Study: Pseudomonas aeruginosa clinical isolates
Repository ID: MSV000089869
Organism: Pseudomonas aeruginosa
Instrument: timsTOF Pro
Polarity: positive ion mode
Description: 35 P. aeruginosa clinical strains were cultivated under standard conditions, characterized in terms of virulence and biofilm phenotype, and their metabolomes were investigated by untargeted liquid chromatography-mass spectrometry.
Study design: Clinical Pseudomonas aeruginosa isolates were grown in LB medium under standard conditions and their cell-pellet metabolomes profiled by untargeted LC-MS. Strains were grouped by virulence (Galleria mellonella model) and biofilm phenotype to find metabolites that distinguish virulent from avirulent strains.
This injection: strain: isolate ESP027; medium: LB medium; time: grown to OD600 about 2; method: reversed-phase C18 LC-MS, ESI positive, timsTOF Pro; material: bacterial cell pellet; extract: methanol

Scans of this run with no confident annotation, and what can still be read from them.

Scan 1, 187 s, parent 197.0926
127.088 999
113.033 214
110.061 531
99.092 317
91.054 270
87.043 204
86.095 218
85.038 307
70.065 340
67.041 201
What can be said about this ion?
Tentative composition C9H13N2O3+. Confidence 0.84.
Assigned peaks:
  m/z 127.088 C6H11N2O+ loss of C3H2O2
  m/z 110.061 C6H8NO+ loss of C3H5NO2
  m/z 99.092 C5H11N2+ loss of C4H2O3
  m/z 91.054 C7H7+
  m/z 70.065 C4H8N+

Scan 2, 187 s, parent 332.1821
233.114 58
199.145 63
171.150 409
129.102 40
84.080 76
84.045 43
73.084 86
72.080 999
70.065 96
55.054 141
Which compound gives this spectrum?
C14H26N3O6+; most likely C14H25N3O6 as [M+H]+. No structure assigned. Confidence 0.99.
Assigned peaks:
  m/z 233.114 C9H17N2O5+ loss of C5H9NO
  m/z 199.145 C10H19N2O2+
  m/z 171.150 C9H19N2O+
  m/z 84.080 C5H10N+
  m/z 84.045 C4H6NO+
  m/z 72.080 C4H10N+
  m/z 70.065 C4H8N+
  m/z 55.054 C4H7+
Ranked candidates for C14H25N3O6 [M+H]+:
  Val-Val-Asp, CC(C)C(N)C(=O)NC(C(=O)NC(CC(=O)O)C(=O)O)C(C)C (0.10)
  other (0.90)

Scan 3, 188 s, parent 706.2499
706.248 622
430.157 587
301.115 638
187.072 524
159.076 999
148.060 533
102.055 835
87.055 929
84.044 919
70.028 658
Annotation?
Low-mass fragments fit 159.076 C6H11N2O3+, 102.055 C4H8NO2+, 87.055 C3H7N2O+.

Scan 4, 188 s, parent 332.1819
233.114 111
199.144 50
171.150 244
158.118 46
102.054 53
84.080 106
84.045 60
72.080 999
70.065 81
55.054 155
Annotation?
C14H26N3O6+; most likely C14H25N3O6 as [M+H]+. No structure assigned. Confidence 0.99.
Assigned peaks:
  m/z 233.114 C9H17N2O5+ loss of C5H9NO
  m/z 199.144 C10H19N2O2+
  m/z 171.150 C9H19N2O+
  m/z 158.118 C8H16NO2+
  m/z 102.054 C4H8NO2+
  m/z 84.045 C4H6NO+
  m/z 72.080 C4H10N+
  m/z 70.065 C4H8N+
  m/z 55.054 C4H7+
Ranked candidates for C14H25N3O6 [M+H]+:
  Val-Val-Asp, CC(C)C(N)C(=O)NC(C(=O)NC(CC(=O)O)C(=O)O)C(C)C (0.10)
  other (0.90)

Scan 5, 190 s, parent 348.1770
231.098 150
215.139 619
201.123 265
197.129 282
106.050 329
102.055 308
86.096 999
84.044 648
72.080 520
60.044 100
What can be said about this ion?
[M+H]+ of C14H25N3O7; a weak lead is Glu-Leu-Ser, CC(C)CC(NC(=O)C(N)CCC(=O)O)C(=O)NC(CO)C(=O)O or something close to it. Likely class: Polypeptides. Confidence 0.50.
Assigned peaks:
  m/z 231.098 C9H15N2O5+
  m/z 215.139 C10H19N2O3+
  m/z 201.123 C9H17N2O3+
  m/z 197.129 C10H17N2O2+
  m/z 106.050 C3H8NO3+
  m/z 102.055 C4H8NO2+
  m/z 86.096 C5H12N+
  m/z 84.044 C4H6NO+
  m/z 72.080 C4H10N+
  m/z 60.044 C2H6NO+
Ranked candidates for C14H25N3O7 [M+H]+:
  Glu-Leu-Ser, CC(C)CC(NC(=O)C(N)CCC(=O)O)C(=O)NC(CO)C(=O)O (0.04)
  Leu-Glu-Ser, CC(C)CC(N)C(=O)NC(CCC(=O)O)C(=O)NC(CO)C(=O)O (0.04)
  Ile-Glu-Ser, CCC(C)C(N)C(=O)NC(CCC(=O)O)C(=O)NC(CO)C(=O)O (0.04)
  other (0.88)

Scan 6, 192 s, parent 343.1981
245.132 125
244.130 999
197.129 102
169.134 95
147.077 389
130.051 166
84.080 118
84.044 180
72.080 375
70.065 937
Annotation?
[M+H]+ of C15H26N4O5; a weak lead is Val-Pro-Gln, CC(C)C(N)C(=O)N1CCCC1C(=O)NC(CCC(N)=O)C(=O)O or something close to it. Likely class: Carboxylic acids and derivatives. Confidence 0.59.
Assigned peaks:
  m/z 244.130 C10H18N3O4+ loss of C5H9NO
  m/z 197.129 C10H17N2O2+
  m/z 169.134 C9H17N2O+
  m/z 147.077 C5H11N2O3+
  m/z 130.051 C5H8NO3+
  m/z 84.080 C5H10N+
  m/z 84.044 C4H6NO+
  m/z 72.080 C4H10N+
  m/z 70.065 C4H8N+
Ranked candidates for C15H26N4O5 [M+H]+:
  Val-Pro-Gln, CC(C)C(N)C(=O)N1CCCC1C(=O)NC(CCC(N)=O)C(=O)O (0.59)
  other (0.41)

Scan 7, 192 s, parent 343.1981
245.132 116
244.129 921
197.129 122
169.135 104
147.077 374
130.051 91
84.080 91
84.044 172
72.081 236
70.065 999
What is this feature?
[M+H]+ of C15H26N4O5; a weak lead is Val-Pro-Gln, CC(C)C(N)C(=O)N1CCCC1C(=O)NC(CCC(N)=O)C(=O)O or something close to it. Likely class: Carboxylic acids and derivatives. Confidence 0.59.
Assigned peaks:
  m/z 244.129 C10H18N3O4+ loss of C5H9NO
  m/z 197.129 C10H17N2O2+
  m/z 169.135 C9H17N2O+
  m/z 147.077 C5H11N2O3+
  m/z 130.051 C5H8NO3+
  m/z 84.080 C5H10N+
  m/z 84.044 C4H6NO+
  m/z 72.081 C4H10N+
  m/z 70.065 C4H8N+
Ranked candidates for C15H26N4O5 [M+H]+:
  Val-Pro-Gln, CC(C)C(N)C(=O)N1CCCC1C(=O)NC(CCC(N)=O)C(=O)O (0.59)
  other (0.41)

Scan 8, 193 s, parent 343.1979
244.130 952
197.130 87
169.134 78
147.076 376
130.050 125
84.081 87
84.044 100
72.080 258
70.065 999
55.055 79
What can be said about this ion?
[M+H]+ of C15H26N4O5; a weak lead is Val-Pro-Gln, CC(C)C(N)C(=O)N1CCCC1C(=O)NC(CCC(N)=O)C(=O)O or something close to it. Likely class: Carboxylic acids and derivatives. Confidence 0.59.
Assigned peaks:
  m/z 244.130 C10H18N3O4+ loss of C5H9NO
  m/z 169.134 C9H17N2O+
  m/z 147.076 C5H11N2O3+
  m/z 130.050 C5H8NO3+
  m/z 84.081 C5H10N+
  m/z 84.044 C4H6NO+
  m/z 72.080 C4H10N+
  m/z 70.065 C4H8N+
  m/z 55.055 C4H7+
Ranked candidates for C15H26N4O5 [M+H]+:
  Val-Pro-Gln, CC(C)C(N)C(=O)N1CCCC1C(=O)NC(CCC(N)=O)C(=O)O (0.59)
  other (0.41)

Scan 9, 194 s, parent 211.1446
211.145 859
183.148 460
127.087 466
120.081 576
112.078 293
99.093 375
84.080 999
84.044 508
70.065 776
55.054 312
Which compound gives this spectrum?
Tentative composition C11H19N2O2+. Confidence 0.82.
Assigned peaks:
  m/z 211.145 C11H19N2O2+ precursor
  m/z 127.087 C6H11N2O+ loss of C5H8O
  m/z 120.081 C8H10N+ loss of C3H9NO2
  m/z 84.080 C5H10N+
  m/z 84.044 C4H6NO+
  m/z 70.065 C4H8N+
  m/z 55.054 C4H7+

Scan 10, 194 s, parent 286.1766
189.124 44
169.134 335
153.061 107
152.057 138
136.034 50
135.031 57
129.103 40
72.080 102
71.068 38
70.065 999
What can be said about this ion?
[M+H]+ of C13H23N3O4; a weak lead is Pro-Val-Ala, CC(NC(=O)C(NC(=O)C1CCCN1)C(C)C)C(=O)O or something close to it. Likely class: Carboxylic acids and derivatives. Confidence 0.64.
Assigned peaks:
  m/z 189.124 C8H17N2O3+ loss of C5H7NO
  m/z 169.134 C9H17N2O+
  m/z 129.103 C6H13N2O+
  m/z 72.080 C4H10N+
  m/z 70.065 C4H8N+
Ranked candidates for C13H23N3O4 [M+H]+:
  Pro-Val-Ala, CC(NC(=O)C(NC(=O)C1CCCN1)C(C)C)C(=O)O (0.64)
  other (0.36)

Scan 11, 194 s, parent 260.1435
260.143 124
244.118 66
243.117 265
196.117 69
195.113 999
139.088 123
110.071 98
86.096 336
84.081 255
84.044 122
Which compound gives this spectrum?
C11H22N3O2S+; most likely C11H21N3O2S as [M+H]+. No structure assigned. Confidence 0.81.
Assigned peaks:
  m/z 260.143 C11H22N3O2S+ precursor
  m/z 243.117 C11H19N2O2S+ loss of NH3
  m/z 195.113 C10H15N2O2+ loss of CH7NS
  m/z 110.071 C5H8N3+
  m/z 86.096 C5H12N+
  m/z 84.081 C5H10N+
  m/z 84.044 C4H6NO+

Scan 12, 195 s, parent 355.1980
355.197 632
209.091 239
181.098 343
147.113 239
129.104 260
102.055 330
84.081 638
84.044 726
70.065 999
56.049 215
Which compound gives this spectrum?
Likely PyroGlu-Pro-Lys, NCCCCC(NC(=O)C1CCCN1C(=O)C1CCC(=O)N1)C(=O)O or a close isomer (C16H26N4O5, [M+H]+). Confidence 0.82.
Assigned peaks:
  m/z 355.197 C16H27N4O5+ precursor
  m/z 181.098 C9H13N2O2+
  m/z 147.113 C6H15N2O2+
  m/z 102.055 C4H8NO2+
  m/z 84.081 C5H10N+
  m/z 84.044 C4H6NO+
  m/z 70.065 C4H8N+
Ranked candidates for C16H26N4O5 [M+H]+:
  PyroGlu-Pro-Lys, NCCCCC(NC(=O)C1CCCN1C(=O)C1CCC(=O)N1)C(=O)O (0.44)
  other (0.56)

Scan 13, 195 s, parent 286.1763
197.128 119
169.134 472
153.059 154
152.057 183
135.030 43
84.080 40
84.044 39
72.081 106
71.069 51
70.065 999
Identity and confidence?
[M+H]+ of C13H23N3O4; a weak lead is Pro-Val-Ala, CC(NC(=O)C(NC(=O)C1CCCN1)C(C)C)C(=O)O or something close to it. Likely class: Carboxylic acids and derivatives. Confidence 0.65.
Assigned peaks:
  m/z 197.128 C10H17N2O2+ loss of C3H7NO2
  m/z 169.134 C9H17N2O+
  m/z 84.080 C5H10N+
  m/z 72.081 C4H10N+
  m/z 70.065 C4H8N+
Ranked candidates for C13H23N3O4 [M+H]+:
  Pro-Val-Ala, CC(NC(=O)C(NC(=O)C1CCCN1)C(C)C)C(=O)O (0.65)
  other (0.35)

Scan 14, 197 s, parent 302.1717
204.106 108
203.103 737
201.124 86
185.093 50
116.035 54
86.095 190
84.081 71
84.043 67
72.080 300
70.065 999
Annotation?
[M+H]+ of C13H23N3O5; a weak lead is Val-Pro-Ser, CC(C)C(N)C(=O)N1CCCC1C(=O)NC(CO)C(=O)O or something close to it. Likely class: Polypeptides. Confidence 0.55.
Assigned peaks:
  m/z 203.103 C8H15N2O4+ loss of C5H9NO
  m/z 201.124 C9H17N2O3+
  m/z 185.093 C8H13N2O3+
  m/z 116.035 C4H6NO3+
  m/z 84.081 C5H10N+
  m/z 72.080 C4H10N+
  m/z 70.065 C4H8N+
Ranked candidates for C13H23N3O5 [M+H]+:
  Val-Pro-Ser, CC(C)C(N)C(=O)N1CCCC1C(=O)NC(CO)C(=O)O (0.55)
  other (0.45)

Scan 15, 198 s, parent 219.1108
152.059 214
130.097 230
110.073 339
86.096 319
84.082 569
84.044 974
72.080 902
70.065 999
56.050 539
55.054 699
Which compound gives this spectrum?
Low-mass fragments fit 84.082 C5H10N+, 84.044 C4H6NO+, 72.080 C4H10N+, 70.065 C4H8N+, 56.050 C3H6N+, 55.054 C4H7+.
